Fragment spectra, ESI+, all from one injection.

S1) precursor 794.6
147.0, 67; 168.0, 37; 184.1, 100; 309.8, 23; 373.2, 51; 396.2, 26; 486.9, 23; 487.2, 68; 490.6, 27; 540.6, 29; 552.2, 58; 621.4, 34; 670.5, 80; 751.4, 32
Best ion formula, uncertain: C45H81NO8P+. Eluted at 1292 s.

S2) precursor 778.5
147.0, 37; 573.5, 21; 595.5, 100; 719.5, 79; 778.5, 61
Best ion formula, uncertain: C42H78NNaO8P+. Class: Glycerophospholipids. Estimated probability 0.51. Eluted at 1273 s.

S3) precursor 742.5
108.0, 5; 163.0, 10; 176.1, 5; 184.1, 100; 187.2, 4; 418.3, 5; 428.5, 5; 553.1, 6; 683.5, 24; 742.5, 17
Likely formula C41H76NO8P ([M+H]+, ion C41H77NO8P+). Estimated probability 0.75. Eluted at 1235 s.

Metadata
Species: Mus musculus
Instrument: LTQ Orbitrap Velos
Study design: Lipid Data Analyzer software is evaluated for annotating lipid species and regio-isomers from LC-MS/MS data using HCD fragmentation on an Orbitrap Velos. Data include mouse liver lipid extracts and regio-isomeric diacylglycerol standards.
Sample: material: liver; method: positive mode HCD, inclusion list long gradient
Dataset: MetaboLights MTBLS462 - GNPS Lipid Data Analyzer: Novel lipid species and identification of regio-isomeric lipid species (HCD characterization and regioisomer detection)
Keywords: GNPS Metabolomics MetaboLights
Repository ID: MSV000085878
